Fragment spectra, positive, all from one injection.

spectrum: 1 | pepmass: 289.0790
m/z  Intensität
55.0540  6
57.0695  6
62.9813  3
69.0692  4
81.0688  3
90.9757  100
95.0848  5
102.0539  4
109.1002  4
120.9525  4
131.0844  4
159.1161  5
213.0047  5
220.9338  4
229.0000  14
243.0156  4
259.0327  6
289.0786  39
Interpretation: Low-mass fragments fit 95.0848 C7H11+, 57.0695 C4H9+, 55.0540 C4H7+. Eluted at 776 s.

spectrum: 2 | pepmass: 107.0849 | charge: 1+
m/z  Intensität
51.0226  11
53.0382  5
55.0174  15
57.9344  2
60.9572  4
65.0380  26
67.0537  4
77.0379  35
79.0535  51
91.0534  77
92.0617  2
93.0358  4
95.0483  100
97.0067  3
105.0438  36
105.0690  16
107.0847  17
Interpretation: Neutral losses: C2H4 to 79.0535, C3H6 to 65.0380, C4H8 to 51.0226. The ion is C8H11+. Possibly formed in the source. Eluted at 775 s.

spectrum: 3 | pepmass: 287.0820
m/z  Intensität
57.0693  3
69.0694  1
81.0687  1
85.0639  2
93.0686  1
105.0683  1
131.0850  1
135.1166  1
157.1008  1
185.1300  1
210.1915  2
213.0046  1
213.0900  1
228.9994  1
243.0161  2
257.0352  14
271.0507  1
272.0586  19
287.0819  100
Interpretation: Formula candidates: C17H16ClO2+ (74% of fragment height); C16H16O3P+ (74% of fragment height). The first would be C17H15ClO2 as [M+H]+. Under C17H16ClO2+: main product ions: 257.0352 C15H10ClO2+, 57.0693 C4H9+. Eluted at 776 s.

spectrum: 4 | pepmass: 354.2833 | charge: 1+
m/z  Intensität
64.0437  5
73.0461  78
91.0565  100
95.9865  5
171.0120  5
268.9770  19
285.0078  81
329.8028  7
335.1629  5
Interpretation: Best ion formula, uncertain: C17H40NO6+. The call may need more than this one scan. Some main peaks are unassigned, so the spectrum may be mixed. Eluted at 770 s.

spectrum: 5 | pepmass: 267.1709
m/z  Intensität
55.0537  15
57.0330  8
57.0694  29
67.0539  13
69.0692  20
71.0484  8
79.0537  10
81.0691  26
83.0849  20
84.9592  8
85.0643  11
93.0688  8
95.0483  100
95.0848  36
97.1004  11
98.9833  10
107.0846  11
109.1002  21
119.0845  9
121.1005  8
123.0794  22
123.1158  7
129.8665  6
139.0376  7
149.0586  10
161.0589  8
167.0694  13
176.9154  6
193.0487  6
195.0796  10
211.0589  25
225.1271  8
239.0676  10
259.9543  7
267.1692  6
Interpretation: Low-mass fragments fit 109.1002 C8H13+, 95.0848 C7H11+, 83.0849 C6H11+, 81.0691 C6H9+, 57.0694 C4H9+. Formula candidates: C12H28O4P+ (79% of fragment height). Eluted at 772 s.

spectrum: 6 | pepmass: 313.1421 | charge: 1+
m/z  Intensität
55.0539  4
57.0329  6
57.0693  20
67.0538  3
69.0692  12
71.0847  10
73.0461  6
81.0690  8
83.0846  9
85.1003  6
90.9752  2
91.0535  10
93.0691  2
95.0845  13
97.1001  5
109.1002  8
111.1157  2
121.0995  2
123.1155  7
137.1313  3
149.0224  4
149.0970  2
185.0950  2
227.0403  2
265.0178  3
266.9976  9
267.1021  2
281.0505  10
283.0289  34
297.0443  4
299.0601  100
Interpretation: Low-mass fragments fit 95.0845 C7H11+, 91.0535 C7H7+, 71.0847 C5H11+, 69.0692 C5H9+, 57.0693 C4H9+. Eluted at 772 s.

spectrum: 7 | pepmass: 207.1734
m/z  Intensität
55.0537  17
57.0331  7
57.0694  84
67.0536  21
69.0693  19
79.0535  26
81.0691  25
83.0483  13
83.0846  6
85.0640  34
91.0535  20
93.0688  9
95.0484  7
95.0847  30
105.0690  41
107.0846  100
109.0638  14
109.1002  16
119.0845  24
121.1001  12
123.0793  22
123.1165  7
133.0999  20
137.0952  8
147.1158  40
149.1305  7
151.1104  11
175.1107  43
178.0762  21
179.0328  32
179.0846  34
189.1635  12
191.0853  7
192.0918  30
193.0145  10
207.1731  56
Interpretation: Neutral losses: C4H8 to 151.1104. Assigned ions: 147.1158 C11H15+, 107.0846 C8H11+, 105.0690 C8H9+, 95.0847 C7H11+, 85.0640 C5H9O+, 57.0694 C4H9+. C14H23O+; most likely C14H22O as [M+H]+. No structure assigned. Eluted at 775 s.

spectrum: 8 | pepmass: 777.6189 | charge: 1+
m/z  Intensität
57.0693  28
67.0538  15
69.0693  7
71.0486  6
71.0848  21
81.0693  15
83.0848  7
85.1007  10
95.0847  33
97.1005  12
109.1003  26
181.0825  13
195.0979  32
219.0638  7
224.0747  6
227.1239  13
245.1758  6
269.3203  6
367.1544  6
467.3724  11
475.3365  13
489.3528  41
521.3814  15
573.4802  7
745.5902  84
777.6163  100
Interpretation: Neutral losses: CH4O to 745.5902. Low-mass fragments fit 109.1003 C8H13+, 95.0847 C7H11+, 81.0693 C6H9+, 71.0848 C5H11+, 57.0693 C4H9+. Eluted at 778 s.

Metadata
MS platform: Orbitrap Fusion Lumos
Run type: blank
Method: C18 HSS T3, positive mode
Project: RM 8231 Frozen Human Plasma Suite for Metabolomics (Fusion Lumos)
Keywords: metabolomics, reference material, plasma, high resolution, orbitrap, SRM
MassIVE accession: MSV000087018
